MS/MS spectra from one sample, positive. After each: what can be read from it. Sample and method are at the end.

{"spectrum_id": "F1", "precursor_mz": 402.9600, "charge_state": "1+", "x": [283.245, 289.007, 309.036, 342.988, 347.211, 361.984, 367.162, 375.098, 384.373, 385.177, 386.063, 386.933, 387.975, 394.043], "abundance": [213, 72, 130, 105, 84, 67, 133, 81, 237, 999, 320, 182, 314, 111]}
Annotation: Likely inorganic or metal-containing ion. A better scan would help confirm this. Confidence 0.70. It comes off at 7.2 min.

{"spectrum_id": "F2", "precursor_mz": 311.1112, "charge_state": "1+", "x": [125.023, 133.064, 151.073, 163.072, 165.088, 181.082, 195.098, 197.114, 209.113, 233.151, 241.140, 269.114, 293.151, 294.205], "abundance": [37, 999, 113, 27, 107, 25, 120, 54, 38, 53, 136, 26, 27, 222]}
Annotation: Tentative composition C16H15N4O3+. A better scan would help confirm this. Confidence 0.64. It comes off at 7.0 min.
Assigned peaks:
m/z 133.064 C9H9O+
m/z 151.073 C7H9N3O+•

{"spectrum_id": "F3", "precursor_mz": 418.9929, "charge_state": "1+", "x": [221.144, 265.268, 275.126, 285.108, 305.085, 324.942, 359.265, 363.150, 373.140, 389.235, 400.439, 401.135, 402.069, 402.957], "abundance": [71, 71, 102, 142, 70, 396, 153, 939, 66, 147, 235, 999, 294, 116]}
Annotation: Likely inorganic or metal-containing ion. A better scan would help confirm this. Confidence 0.78. It comes off at 7.6 min.

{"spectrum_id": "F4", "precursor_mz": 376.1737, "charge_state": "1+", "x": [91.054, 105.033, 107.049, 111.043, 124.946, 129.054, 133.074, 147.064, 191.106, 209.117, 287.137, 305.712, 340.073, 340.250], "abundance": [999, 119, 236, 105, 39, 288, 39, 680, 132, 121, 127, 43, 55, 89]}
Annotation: Ion C20H26NO6+, likely [M+NH4]+ of C20H22O6; structure open. Confidence 0.84. It comes off at 8.2 min.
Possible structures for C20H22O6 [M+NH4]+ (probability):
OCC(O)C1OC(c2ccccc2)OC2COC(c3ccccc3)OC21 13%
OC1COC(c2ccccc2)OC1C(O)C1COC(c2ccccc2)O1 8%
OCC1OC(c2ccccc2)OC2C(CO)OC(c3ccccc3)OC12 8%
OC(C1COC(c2ccccc2)O1)C(O)C1COC(c2ccccc2)O1 7%
OC1COC(c2ccccc2)OC(C2COC(c3ccccc3)O2)C1O 5%
none of these 59%
Assigned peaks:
m/z 91.054 C7H7+
m/z 105.033 C7H5O+
m/z 107.049 C7H7O+
m/z 111.043 C6H7O2+
m/z 129.054 C6H9O3+
m/z 147.064 C6H11O4+
m/z 191.106 C12H15O2+
m/z 209.117 C12H17O3+

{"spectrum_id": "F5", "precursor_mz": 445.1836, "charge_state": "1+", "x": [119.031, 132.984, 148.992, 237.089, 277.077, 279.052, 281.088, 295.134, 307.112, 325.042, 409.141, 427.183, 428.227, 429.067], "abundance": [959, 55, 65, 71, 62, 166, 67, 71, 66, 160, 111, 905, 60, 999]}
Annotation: Composition C24H29O8+; not identified further. A better scan would help confirm this. Much of the strong signal is not assigned to this ion. It comes off at 7.6 min.

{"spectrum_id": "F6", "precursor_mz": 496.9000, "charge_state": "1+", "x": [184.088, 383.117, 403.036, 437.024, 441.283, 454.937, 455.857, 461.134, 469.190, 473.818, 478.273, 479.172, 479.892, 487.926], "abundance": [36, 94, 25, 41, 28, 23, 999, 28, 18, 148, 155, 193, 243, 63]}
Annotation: Likely inorganic or metal-containing ion. A better scan would help confirm this. Confidence 0.78. It comes off at 6.6 min.

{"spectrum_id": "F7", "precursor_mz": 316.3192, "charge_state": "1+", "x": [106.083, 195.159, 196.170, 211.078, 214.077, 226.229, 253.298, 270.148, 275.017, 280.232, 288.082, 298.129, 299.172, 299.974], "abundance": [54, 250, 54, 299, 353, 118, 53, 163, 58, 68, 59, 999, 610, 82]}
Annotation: Tentative composition C19H42NO2+. Much of the strong signal is not assigned to this ion. It comes off at 7.2 min.

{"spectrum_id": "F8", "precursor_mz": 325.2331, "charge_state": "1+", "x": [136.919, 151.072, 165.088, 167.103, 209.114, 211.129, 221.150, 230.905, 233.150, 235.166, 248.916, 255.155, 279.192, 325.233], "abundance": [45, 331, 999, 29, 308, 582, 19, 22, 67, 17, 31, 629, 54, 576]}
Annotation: Tentative formulas, best first: C17H34NaO4+ (score 0.19, explains 83%). It comes off at 6.8 min.

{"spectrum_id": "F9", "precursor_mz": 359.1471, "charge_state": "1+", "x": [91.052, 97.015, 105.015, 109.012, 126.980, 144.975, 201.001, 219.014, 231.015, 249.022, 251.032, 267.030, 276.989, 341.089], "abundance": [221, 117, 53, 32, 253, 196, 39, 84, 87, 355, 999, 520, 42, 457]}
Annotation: Tentative composition C20H23O6+. A better scan would help confirm this. Much of the strong signal is not assigned to this ion. It comes off at 8.2 min.

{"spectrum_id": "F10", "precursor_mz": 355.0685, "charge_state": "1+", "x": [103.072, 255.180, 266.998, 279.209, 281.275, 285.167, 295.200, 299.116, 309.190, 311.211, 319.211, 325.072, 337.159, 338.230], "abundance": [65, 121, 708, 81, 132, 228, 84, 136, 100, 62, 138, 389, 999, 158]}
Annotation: Likely siloxane background ion. A better scan would help confirm this. Confidence 0.93. It comes off at 8.1 min.

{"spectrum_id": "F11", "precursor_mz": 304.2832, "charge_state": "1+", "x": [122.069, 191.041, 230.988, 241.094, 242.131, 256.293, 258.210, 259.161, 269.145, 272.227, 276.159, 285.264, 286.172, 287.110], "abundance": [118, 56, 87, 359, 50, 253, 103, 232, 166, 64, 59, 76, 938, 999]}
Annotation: Composition C17H38NO3+; not identified further. A better scan would help confirm this. Much of the strong signal is not assigned to this ion. It comes off at 7.8 min.

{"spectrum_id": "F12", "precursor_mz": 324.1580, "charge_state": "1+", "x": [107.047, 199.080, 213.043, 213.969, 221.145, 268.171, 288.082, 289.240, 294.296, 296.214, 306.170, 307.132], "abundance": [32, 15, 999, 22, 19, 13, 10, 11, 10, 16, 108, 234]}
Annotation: Tentative composition C20H22NO3+. A better scan would help confirm this. It comes off at 8.7 min.

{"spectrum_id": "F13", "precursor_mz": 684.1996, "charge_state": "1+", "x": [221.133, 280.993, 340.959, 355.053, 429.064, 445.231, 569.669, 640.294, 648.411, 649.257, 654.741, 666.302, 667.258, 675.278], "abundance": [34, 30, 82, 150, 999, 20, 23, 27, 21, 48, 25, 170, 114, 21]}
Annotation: Likely siloxane background ion. A better scan would help confirm this. Confidence 0.93. It comes off at 7.5 min.

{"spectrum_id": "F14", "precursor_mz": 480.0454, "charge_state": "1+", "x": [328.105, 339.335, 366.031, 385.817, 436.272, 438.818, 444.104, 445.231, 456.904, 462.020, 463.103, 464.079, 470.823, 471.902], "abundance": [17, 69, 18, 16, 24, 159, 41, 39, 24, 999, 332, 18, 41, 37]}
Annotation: Likely inorganic or metal-containing ion. A better scan would help confirm this. Confidence 0.78. It comes off at 7.5 min.

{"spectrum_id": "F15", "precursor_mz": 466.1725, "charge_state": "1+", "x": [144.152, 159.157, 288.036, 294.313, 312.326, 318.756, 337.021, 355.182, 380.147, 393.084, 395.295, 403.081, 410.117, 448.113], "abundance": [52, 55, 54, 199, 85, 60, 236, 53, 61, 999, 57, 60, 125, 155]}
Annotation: No annotation. It comes off at 8.5 min.

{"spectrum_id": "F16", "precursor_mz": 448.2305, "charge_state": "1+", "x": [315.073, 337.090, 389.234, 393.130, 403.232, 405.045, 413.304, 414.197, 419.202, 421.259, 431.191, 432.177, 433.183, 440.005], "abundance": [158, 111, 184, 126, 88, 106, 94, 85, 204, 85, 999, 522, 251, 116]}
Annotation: Tentative composition C24H34NO7+. This ion alone may not settle the call. Much of the strong signal is not assigned to this ion. It comes off at 7.8 min.

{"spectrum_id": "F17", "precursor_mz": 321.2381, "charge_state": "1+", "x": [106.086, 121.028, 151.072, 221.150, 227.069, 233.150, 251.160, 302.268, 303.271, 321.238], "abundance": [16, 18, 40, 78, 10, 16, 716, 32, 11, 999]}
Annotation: Tentative composition C18H34NaO3+. A better scan would help confirm this. Confidence 0.82. It comes off at 6.8 min.
Assigned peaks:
m/z 151.072 C7H12NaO2+
m/z 221.150 C12H22NaO2+
m/z 251.160 C13H24NaO3+ (C5H10 lost)
m/z 321.238 precursor

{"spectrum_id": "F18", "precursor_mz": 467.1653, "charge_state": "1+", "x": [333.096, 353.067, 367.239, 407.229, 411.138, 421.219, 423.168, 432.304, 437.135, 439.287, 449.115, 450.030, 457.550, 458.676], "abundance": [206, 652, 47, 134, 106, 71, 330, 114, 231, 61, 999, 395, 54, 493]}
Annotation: Tentative composition C24H28NaO8+. Much of the strong signal is not assigned to this ion. It comes off at 7.1 min.

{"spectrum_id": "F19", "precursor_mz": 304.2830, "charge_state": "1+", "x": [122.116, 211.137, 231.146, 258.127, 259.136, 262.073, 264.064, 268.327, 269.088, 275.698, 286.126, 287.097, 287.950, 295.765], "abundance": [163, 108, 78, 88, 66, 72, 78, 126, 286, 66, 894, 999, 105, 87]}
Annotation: Composition C17H38NO3+; not identified further. A better scan would help confirm this. Much of the strong signal is not assigned to this ion. It comes off at 6.9 min.

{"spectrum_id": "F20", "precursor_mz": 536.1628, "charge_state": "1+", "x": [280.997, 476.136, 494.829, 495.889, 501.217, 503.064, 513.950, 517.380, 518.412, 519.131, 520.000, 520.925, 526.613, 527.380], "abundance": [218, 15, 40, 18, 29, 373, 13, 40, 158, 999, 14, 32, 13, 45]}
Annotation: Likely siloxane background ion. A better scan would help confirm this. Confidence 0.93. It comes off at 7.7 min.

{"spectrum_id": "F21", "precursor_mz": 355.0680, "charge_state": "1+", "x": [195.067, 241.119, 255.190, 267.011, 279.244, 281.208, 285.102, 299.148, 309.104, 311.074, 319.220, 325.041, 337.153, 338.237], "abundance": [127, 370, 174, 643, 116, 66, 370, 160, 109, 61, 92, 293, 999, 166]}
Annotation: Likely siloxane background ion. A better scan would help confirm this. Confidence 0.93. It comes off at 7.0 min.

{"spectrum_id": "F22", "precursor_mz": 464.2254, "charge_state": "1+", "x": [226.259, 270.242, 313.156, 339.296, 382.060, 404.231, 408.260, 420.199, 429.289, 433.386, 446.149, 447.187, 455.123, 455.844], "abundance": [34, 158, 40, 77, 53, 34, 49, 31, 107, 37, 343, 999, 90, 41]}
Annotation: Tentative composition C24H34NO8+. It comes off at 8.4 min.

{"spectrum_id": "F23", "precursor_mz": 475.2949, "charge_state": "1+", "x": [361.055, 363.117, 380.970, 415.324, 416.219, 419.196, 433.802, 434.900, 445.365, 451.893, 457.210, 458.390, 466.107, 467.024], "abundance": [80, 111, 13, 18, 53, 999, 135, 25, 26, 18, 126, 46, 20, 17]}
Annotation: Tentative composition C28H44O4P+. A better scan would help confirm this. Much of the strong signal is not assigned to this ion. It comes off at 7.0 min.

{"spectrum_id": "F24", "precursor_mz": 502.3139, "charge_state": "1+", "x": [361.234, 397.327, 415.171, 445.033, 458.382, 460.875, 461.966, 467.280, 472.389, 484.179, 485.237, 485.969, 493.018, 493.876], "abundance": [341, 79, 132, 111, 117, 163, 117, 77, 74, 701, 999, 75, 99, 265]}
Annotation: Tentative composition C29H44NO6+. A better scan would help confirm this. Much of the strong signal is not assigned to this ion. It comes off at 7.3 min.

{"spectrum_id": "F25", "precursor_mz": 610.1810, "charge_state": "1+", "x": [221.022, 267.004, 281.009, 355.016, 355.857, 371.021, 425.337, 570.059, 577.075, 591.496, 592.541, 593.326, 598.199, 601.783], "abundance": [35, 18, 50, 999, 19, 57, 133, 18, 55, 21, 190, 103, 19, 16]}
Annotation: Likely siloxane background ion. A better scan would help confirm this. Confidence 0.93. It comes off at 7.2 min.

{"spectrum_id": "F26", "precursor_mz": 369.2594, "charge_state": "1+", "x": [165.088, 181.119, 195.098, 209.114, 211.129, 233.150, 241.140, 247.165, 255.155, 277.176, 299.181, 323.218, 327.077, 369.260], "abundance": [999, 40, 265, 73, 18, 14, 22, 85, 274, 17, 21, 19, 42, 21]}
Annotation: Tentative formulas, best first: C19H38NaO5+ (score 0.15, explains 81%). It comes off at 6.7 min.

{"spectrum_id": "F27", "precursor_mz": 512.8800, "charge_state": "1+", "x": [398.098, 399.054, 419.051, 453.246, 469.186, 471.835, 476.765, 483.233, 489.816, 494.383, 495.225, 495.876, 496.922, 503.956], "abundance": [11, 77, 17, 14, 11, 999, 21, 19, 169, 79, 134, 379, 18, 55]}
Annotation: Likely inorganic or metal-containing ion. A better scan would help confirm this. Confidence 0.78. It comes off at 6.6 min.

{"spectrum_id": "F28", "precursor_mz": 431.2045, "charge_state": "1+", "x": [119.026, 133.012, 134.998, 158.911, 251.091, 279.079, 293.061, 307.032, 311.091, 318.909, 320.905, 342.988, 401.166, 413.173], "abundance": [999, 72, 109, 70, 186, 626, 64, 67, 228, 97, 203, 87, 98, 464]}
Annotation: Composition C24H31O7+; not identified further. A better scan would help confirm this. Much of the strong signal is not assigned to this ion. It comes off at 7.7 min.

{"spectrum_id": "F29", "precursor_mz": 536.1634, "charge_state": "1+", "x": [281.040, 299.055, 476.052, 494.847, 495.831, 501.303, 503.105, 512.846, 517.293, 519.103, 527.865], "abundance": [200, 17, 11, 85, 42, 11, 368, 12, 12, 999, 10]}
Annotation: Likely siloxane background ion. A better scan would help confirm this. Confidence 0.93. It comes off at 6.6 min.

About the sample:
Sample origin: Homo sapiens
MS platform: LTQ Orbitrap Velos
Preparation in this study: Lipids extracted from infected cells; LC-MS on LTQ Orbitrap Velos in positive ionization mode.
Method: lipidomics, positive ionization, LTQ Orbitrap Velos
Material: cells
Dose: MOI 5
Time: 48 h post-infection
Treatment: icSARS-CoV infection
Strain: 2B4
Dataset: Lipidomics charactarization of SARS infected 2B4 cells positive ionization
